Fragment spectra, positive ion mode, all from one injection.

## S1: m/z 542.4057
++++ [above 50% of base peak]: [67.0551 [C5H7+] / 229.1434 [C12H21O4+] / 109.1016 [C8H13+]]
+++ [20-50%]: [335.2578 [C21H35O3+] / 81.0706 [C6H9+] / 93.0705 [C7H9+] / 489.3575 [C30H49O5+] / 95.0861 [C7H11+] / 79.0549 [C6H7+] / 261.2216 [C18H29O+]]
Result: Ion formula probably C30H56NO7+. CE 27.5.

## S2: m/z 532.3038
++++ [above 50% of base peak]: [104.1074 [C5H14NO+] / 184.0734 [C5H15NO4P+]]
+++ [20-50%]: [86.0971 [C5H12N+] / 532.3034 [C26H47NO8P+ (precursor)] / 125.0001 [C2H6O4P+]]
++ [5-20%]: [60.0816 [C3H10N+] / 514.2916 / 71.0738]
+ [below 5%]: [98.9848]
Result: A weak lead: PC 18:3, C26H46NO8P, [M+H]+. Confidence 0.51. CE 27.5.

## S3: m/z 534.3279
++++ [above 50% of base peak]: [319.2268]
+++ [20-50%]: [81.0706 [C6H9+] / 107.0860 [C8H11+] / 337.2373 [C20H33O4+] / 301.2162 / 95.0861 [C7H11+] / 145.1014 [C11H13+]]
++ [5-20%]: [93.0704 [C7H9+] / 109.1015 [C8H13+] / 121.1015 [C9H13+]]
Result: Likely formula C26H44O10 ([M+NH4]+, ion C26H48NO10+). Confidence 0.94. CE 27.5.

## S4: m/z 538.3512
++++ [above 50% of base peak]: [184.0735 [C5H15NO4P+]]
+++ [20-50%]: [86.0971 [C5H12N+] / 125.0001 [C2H6O4P+]]
++ [5-20%]: [104.1075 [C5H14NO+] / 538.3524 [C26H53NO8P+ (precursor)] / 60.0817 [C3H10N+]]
+ [below 5%]: [479.2170 / 71.0738]
Result: Likely the lipid LPC 18:1;O (C26H52NO8P, [M+H]+). Confidence 0.88. CE 27.5.

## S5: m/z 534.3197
++++ [above 50% of base peak]: [184.0734 [C5H15NO4P+]]
+++ [20-50%]: [86.0971 [C5H12N+]]
++ [5-20%]: [125.0001 [C2H6O4P+] / 60.0817 [C3H10N+] / 516.3090 [C26H47NO7P+]]
+ [below 5%]: [104.1074]
Result: Likely the lipid PC 18:2 (C26H48NO8P, [M+H]+). Confidence 0.72. CE 27.5.

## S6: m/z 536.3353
++++ [above 50% of base peak]: [184.0733 [C5H15NO4P+]]
+++ [20-50%]: [86.0970 [C5H12N+] / 125.0000 [C2H6O4P+]]
++ [5-20%]: [104.1074 [C5H14NO+] / 536.3346 [C26H51NO8P+ (precursor)] / 299.0616 / 60.0816 [C3H10N+]]
+ [below 5%]: [167.0553 / 91.0580]
Result: Likely formula C26H50NO8P ([M+H]+, ion C26H51NO8P+). Likely class: Glycerophospholipids. Confidence 0.96. CE 27.5.

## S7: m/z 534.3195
++++ [above 50% of base peak]: [184.0733 [C5H15NO4P+]]
+++ [20-50%]: [86.0970 [C5H12N+] / 104.1074 [C5H14NO+] / 125.0000 [C2H6O4P+]]
++ [5-20%]: [534.3191 [C26H49NO8P+ (precursor)] / 60.0816 [C3H10N+]]
+ [below 5%]: [71.0737 / 516.3090 [C26H47NO7P+] / 98.9847]
Result: Likely the lipid PC 18:2 (C26H48NO8P, [M+H]+). Confidence 0.72. CE 27.5.

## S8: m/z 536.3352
++++ [above 50% of base peak]: [184.0734 [C5H15NO4P+]]
+++ [20-50%]: [86.0971 [C5H12N+]]
++ [5-20%]: [125.0000 [C2H6O4P+] / 518.3247 [C26H49NO7P+] / 60.0816 [C3H10N+]]
Result: Likely formula C26H50NO8P ([M+H]+, ion C26H51NO8P+). Likely class: Glycerophospholipids. Confidence 0.97. CE 27.5.

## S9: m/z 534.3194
++++ [above 50% of base peak]: [184.0733 [C5H15NO4P+]]
+++ [20-50%]: [86.0970 [C5H12N+] / 125.0000 [C2H6O4P+]]
++ [5-20%]: [104.1074 [C5H14NO+] / 534.3188 [C26H49NO8P+ (precursor)] / 60.0816 [C3H10N+]]
+ [below 5%]: [71.0737 / 98.9846]
Result: Likely the lipid PC 18:2 (C26H48NO8P, [M+H]+). Confidence 0.72. CE 27.5.

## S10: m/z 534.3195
++++ [above 50% of base peak]: [184.0734 [C5H15NO4P+] / 104.1074 [C5H14NO+]]
+++ [20-50%]: [86.0971 [C5H12N+] / 534.3188 [C26H49NO8P+ (precursor)] / 125.0001 [C2H6O4P+]]
++ [5-20%]: [60.0817 [C3H10N+] / 71.0738]
+ [below 5%]: [516.3110]
Result: Likely the lipid PC 18:2 (C26H48NO8P, [M+H]+). Confidence 0.72. CE 27.5.

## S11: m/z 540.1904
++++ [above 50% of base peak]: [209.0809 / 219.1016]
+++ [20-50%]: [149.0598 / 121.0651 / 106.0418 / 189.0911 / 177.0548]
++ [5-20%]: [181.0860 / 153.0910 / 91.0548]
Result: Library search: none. Formula candidates: C25H34NO10S+ (score 0.33, explains 100%); C19H35NNaO15+ (score 0.17, explains 100%). By mass alone: 121.0651 C8H9O+, 91.0548 C7H7+. CE 27.5.

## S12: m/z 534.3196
++++ [above 50% of base peak]: [184.0734 [C5H15NO4P+]]
+++ [20-50%]: [86.0971 [C5H12N+] / 125.0001 [C2H6O4P+]]
++ [5-20%]: [60.0817 [C3H10N+] / 516.3084 [C26H47NO7P+]]
Result: Likely the lipid PC 18:2 (C26H48NO8P, [M+H]+). Confidence 0.72. CE 27.5.

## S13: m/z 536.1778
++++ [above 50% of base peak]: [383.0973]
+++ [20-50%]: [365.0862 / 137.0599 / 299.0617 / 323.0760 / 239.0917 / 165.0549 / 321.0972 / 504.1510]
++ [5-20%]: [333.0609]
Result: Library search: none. No formula scored well. Neutral losses: CH4O to 504.1510. By mass alone: 137.0599 C8H9O2+. CE 27.5.

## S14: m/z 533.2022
++++ [above 50% of base peak]: [167.0704 [C9H11O3+]]
+++ [20-50%]: [175.0755 [C11H11O2+] / 341.1384 [C20H21O5+] / 353.1385 [C21H21O5+]]
++ [5-20%]: [193.0859 [C11H13O3+] / 187.0754 [C12H11O2+] / 107.0496 [C7H7O+] / 85.0291 [C4H5O2+] / 321.1121 [C20H17O4+] / 199.0754 [C13H11O2+]]
Result: Tentatively COc1cc(C2Oc3c(OC)cc(C=CCO)cc3C2COC2OC(CO)C(O)C(O)C2O)cc(OC)c1O or a related isomer (C27H34O12, [M+H-H2O]+). Likely class: 2-arylbenzofuran flavonoids. Confidence 0.51. CE 27.5.

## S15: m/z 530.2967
++++ [above 50% of base peak]: [287.2005 [C19H27O2+] / 315.1955 / 333.2066 [C20H29O4+] / 269.1900 [C19H25O+] / 305.2105]
+++ [20-50%]: [163.0393 [C9H7O3+] / 145.1008 [C11H13+] / 95.0864 [C7H11+] / 119.0855 [C9H11+] / 85.0290 [C4H5O2+]]
Result: Likely formula C26H40O10 ([M+NH4]+, ion C26H44NO10+). Confidence 0.71. CE 27.5.

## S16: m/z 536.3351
++++ [above 50% of base peak]: [184.0733 [C5H15NO4P+]]
+++ [20-50%]: [86.0970 [C5H12N+] / 124.9999 [C2H6O4P+]]
++ [5-20%]: [104.1074 [C5H14NO+] / 518.3240 [C26H49NO7P+] / 60.0816 [C3H10N+]]
+ [below 5%]: [299.0615 / 71.0737 / 98.9846]
Result: A weak lead: LPC 18:2;O, C26H50NO8P, [M+H]+. Confidence 0.93. CE 27.5.

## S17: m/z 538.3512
++++ [above 50% of base peak]: [184.0735 [C5H15NO4P+]]
+++ [20-50%]: [86.0971 [C5H12N+] / 125.0001 [C2H6O4P+]]
++ [5-20%]: [104.1075 [C5H14NO+] / 538.3524 [C26H53NO8P+ (precursor)] / 60.0817 [C3H10N+]]
+ [below 5%]: [479.2170 / 71.0738]
Result: Likely formula C26H52NO8P ([M+H]+, ion C26H53NO8P+). Confidence 0.75. CE 27.5.

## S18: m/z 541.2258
++++ [above 50% of base peak]: [541.2255 [C24H38NaO12+ (precursor)]]
+ [below 5%]: [335.0951 [C11H20NaO10+] / 409.1833 [C19H30NaO8+]]
Result: The ion is C24H38NaO12+. Confidence 0.99. CE 27.5.

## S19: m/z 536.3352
++++ [above 50% of base peak]: [184.0734 [C5H15NO4P+]]
+++ [20-50%]: [86.0971 [C5H12N+] / 125.0001 [C2H6O4P+]]
++ [5-20%]: [104.1075 [C5H14NO+] / 518.3242 [C26H49NO7P+] / 60.0816 [C3H10N+]]
+ [below 5%]: [71.0738]
Result: Likely formula C26H50NO8P ([M+H]+, ion C26H51NO8P+). Confidence 0.97. CE 27.5.

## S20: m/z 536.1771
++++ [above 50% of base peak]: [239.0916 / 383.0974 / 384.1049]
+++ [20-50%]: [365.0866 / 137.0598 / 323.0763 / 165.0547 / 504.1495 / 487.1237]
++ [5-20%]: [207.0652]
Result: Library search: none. Formula candidates: C25H30NO12+ (score 0.80, explains 100%). Top candidate: [M+NH4]+ of C25H26O12. If C25H30NO12+: fragment formulas: 504.1495 C24H26NO11+, 487.1237 C24H23O11+, 383.0974 C17H19O10+, 365.0866 C17H17O9+, 323.0763 C15H15O8+, 239.0916 C12H15O5+, 207.0652 C11H11O4+, 165.0547 C9H9O3+, 137.0598 C8H9O2+. CE 27.5.

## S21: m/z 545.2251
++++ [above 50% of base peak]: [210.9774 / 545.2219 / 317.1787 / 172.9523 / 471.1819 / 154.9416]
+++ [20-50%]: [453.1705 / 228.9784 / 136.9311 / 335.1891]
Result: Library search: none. No formula scored well. CE 27.5.

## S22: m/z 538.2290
++++ [above 50% of base peak]: [137.0597 [C8H9O2+] / 175.0755 [C11H11O2+]]
+++ [20-50%]: [163.0754 [C10H11O2+] / 311.1277 [C19H19O4+]]
++ [5-20%]: [323.1277 / 131.0493 [C9H7O+] / 85.0290 [C4H5O2+] / 161.0597 [C10H9O2+] / 251.1069 [C17H15O2+] / 103.0546 [C8H7+]]
Result: Tentatively COc1cc(C2Oc3c(OC)cc(C=CCO)cc3C2COC2OC(CO)C(O)C(O)C2O)ccc1O or a related isomer (C26H32O11, [M+NH4]+). Likely class: 2-arylbenzofuran flavonoids. Confidence 0.51. CE 27.5.
Candidates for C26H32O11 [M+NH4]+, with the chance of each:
- Dehydrodiconiferyl alcohol 4-O-beta-D-glucopyranoside, COc1cc(C2Oc3c(OC)cc(C=CCO)cc3C2CO)ccc1OC1OC(CO)C(O)C(O)C1O 0.30
- COc1cc(C2Oc3c(OC)cc(C=CCO)cc3C2COC2OC(CO)C(O)C(O)C2O)ccc1O 0.05
- COc1cc(C2Oc3c(OC)cc(C=CCOC4OC(CO)C(O)C(O)C4O)cc3C2CO)ccc1O 0.05
- other 0.60

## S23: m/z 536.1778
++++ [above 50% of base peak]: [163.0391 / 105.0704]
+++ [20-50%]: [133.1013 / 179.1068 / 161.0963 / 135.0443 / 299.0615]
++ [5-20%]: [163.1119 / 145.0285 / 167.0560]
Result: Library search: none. No formula scored well. By mass alone: 163.1119 C11H15O+, 133.1013 C10H13+, 105.0704 C8H9+. CE 27.5.

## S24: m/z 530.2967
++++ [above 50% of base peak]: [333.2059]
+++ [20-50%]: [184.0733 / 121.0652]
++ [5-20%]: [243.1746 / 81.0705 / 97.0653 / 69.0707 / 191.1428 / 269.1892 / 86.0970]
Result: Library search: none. Formula candidates: C26H44NO10+ (score 0.60, explains 82%). If C26H44NO10+: fragment formulas: 333.2059 C20H29O4+, 243.1746 C17H23O+, 191.1428 C13H19O+, 121.0652 C8H9O+, 97.0653 C6H9O+, 81.0705 C6H9+, 69.0707 C5H9+. CE 27.5.

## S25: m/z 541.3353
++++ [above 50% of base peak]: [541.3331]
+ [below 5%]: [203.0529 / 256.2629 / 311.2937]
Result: Ion formula probably C27H50NaO9+. CE 27.5.

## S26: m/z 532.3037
++++ [above 50% of base peak]: [184.0733 [C5H15NO4P+]]
+++ [20-50%]: [86.0970 [C5H12N+] / 125.0000 [C2H6O4P+]]
++ [5-20%]: [60.0816 [C3H10N+] / 532.3036 [C26H47NO8P+ (precursor)]]
+ [below 5%]: [104.1074]
Result: A weak lead: PC 18:3, C26H46NO8P, [M+H]+. Confidence 0.52. CE 27.5.

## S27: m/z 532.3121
++++ [above 50% of base peak]: [307.2269 [C19H31O3+] / 299.2005 / 271.2056 [C19H27O+] / 317.2115 / 289.2164 [C19H29O2+] / 335.2214 [C20H31O4+] / 253.1951 [C19H25+] / 105.0703 [C8H9+]]
+++ [20-50%]: [145.1013 [C11H13+] / 147.1168 [C11H15+]]
Result: Tentatively CC1(CCOC2OC(CO)C(O)C(O)C2O)CCC23OC2(C1)C(O)CC1C(C)(C(=O)O)CCCC13C or a related isomer (C26H42O10, [M+NH4]+). Likely class: Prenol lipids. Confidence 0.50. CE 27.5.

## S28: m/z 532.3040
++++ [above 50% of base peak]: [184.0734 [C5H15NO4P+]]
+++ [20-50%]: [86.0971 [C5H12N+] / 125.0000 [C2H6O4P+]]
++ [5-20%]: [532.3036 [C26H47NO8P+ (precursor)] / 60.0816 [C3H10N+] / 104.1074 [C5H14NO+]]
+ [below 5%]: [71.0738 / 98.9846]
Result: A weak lead: PC 18:3, C26H46NO8P, [M+H]+. Confidence 0.52. CE 27.5.

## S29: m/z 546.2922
++++ [above 50% of base peak]: [349.2008 [C20H29O5+] / 285.1851 [C19H25O2+] / 331.1903]
+++ [20-50%]: [303.1953 [C19H27O3+] / 85.0291 [C4H5O2+] / 403.0334 / 86.0971 / 70.0660 / 257.1902 [C18H25O+] / 84.0815]
Result: Ion formula probably C26H44NO11+. Confidence 0.83. CE 27.5.

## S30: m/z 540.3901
++++ [above 50% of base peak]: [505.3521 [C30H49O6+] / 67.0551 [C5H7+] / 256.2635 [C16H34NO+] / 311.2942 [C20H39O2+] / 277.2164 [C18H29O2+] / 109.1016 [C8H13+] / 229.1434 [C12H21O4+]]
+++ [20-50%]: [57.0708 [C4H9+] / 81.0706 [C6H9+] / 88.0763]
Result: Ion formula probably C30H54NO7+. Confidence 0.78. CE 27.5.

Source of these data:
Organism listed for the study: Sagittaria trifolia
Instrument: Q Exactive
Study: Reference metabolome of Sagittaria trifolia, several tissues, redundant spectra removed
